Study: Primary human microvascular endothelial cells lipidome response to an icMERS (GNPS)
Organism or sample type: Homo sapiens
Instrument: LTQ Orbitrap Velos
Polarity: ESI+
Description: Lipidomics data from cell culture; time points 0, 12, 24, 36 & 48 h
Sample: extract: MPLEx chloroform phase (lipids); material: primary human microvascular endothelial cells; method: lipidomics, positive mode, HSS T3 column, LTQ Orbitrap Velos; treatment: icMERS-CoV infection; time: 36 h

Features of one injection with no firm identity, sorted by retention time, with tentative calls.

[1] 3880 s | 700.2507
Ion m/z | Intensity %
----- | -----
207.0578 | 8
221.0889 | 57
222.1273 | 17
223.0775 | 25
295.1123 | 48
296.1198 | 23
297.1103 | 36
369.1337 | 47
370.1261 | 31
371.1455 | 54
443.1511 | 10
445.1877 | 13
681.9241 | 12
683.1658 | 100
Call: Reads as siloxane background ion. This scan alone may not settle the call.

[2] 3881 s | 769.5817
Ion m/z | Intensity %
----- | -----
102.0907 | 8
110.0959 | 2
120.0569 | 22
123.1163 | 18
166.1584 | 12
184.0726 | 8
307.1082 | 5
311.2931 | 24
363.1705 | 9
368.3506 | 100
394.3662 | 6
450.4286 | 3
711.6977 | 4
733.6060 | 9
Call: Low-mass fragments fit 166.1584 C11H20N+, 123.1163 C9H15+, 102.0907 C5H12NO+. No formula scored well. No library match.

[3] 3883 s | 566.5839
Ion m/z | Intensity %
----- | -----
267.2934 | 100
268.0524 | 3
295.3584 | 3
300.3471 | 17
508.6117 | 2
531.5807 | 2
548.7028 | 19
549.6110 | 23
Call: Ion formula probably C37H76NO2+. This scan alone may not settle the call.

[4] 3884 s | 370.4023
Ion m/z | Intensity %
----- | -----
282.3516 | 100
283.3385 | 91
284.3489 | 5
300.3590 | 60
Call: Ion formula C24H52NO+; adduct and structure open. This scan alone may not settle the call.

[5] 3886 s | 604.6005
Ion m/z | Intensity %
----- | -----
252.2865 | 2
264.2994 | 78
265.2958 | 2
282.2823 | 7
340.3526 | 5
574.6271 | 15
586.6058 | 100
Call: Ion formula C40H78NO2+; adduct and structure open. This scan alone may not settle the call. Some main peaks are unassigned, so the spectrum may be mixed.

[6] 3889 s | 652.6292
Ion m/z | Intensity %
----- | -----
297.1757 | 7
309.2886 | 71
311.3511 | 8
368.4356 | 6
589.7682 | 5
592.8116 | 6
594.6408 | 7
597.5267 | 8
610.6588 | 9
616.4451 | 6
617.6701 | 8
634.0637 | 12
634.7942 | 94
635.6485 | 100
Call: Reads as inorganic or metal-containing ion.

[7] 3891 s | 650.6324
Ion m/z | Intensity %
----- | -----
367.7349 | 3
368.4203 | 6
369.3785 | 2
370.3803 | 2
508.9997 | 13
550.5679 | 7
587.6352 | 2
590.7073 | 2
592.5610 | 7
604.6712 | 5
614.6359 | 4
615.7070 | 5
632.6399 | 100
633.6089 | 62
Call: Reads as inorganic or metal-containing ion.

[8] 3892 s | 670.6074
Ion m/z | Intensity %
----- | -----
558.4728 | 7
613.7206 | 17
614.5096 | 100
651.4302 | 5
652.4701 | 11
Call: Reads as inorganic or metal-containing ion.

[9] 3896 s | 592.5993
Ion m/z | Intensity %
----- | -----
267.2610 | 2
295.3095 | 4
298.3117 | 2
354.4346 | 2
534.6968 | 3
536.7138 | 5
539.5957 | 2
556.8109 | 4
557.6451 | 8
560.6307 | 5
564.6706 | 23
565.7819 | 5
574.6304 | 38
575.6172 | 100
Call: Reads as inorganic or metal-containing ion.

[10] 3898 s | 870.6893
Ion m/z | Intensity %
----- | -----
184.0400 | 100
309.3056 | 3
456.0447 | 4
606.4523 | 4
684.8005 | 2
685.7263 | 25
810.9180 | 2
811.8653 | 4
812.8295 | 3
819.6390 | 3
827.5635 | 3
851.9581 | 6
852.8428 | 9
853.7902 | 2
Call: Ion formula probably C50H97NO8P+. This scan alone may not settle the call.

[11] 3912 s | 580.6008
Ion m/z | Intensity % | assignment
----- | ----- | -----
123.0944 | 4 | 
167.1293 | 6 | 
284.2997 | 2 | 
313.3815 | 11 | 
314.3318 | 7 | 
506.6556 | 4 | 
527.5576 | 11 | 
534.6135 | 4 | 
545.5614 | 100 | C38H73O+ loss of H2O + NH3
546.3047 | 3 | 
561.5749 | 2 | 
562.6566 | 19 | 
563.5920 | 35 | 
Call: Ion formula probably C38H78NO2+. This scan alone may not settle the call.

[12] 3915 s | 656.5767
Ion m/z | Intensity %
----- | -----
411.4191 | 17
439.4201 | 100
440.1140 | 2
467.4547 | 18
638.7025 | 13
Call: Ion formula probably C39H78NO6+. This scan alone may not settle the call.

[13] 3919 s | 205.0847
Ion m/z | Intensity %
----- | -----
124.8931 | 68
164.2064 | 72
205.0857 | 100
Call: Ion formula probably C12H13O3+. This scan alone may not settle the call.

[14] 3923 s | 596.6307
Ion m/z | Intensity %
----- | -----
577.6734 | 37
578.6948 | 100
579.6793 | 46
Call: Ion formula probably C39H82NO2+.

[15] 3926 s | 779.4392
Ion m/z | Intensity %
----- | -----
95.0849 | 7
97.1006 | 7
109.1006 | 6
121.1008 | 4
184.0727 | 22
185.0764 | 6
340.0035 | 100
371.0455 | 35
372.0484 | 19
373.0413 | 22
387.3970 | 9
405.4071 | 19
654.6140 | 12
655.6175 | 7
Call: Low-mass fragments fit 109.1006 C8H13+, 97.1006 C7H13+, 95.0849 C7H11+. No formula scored well. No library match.
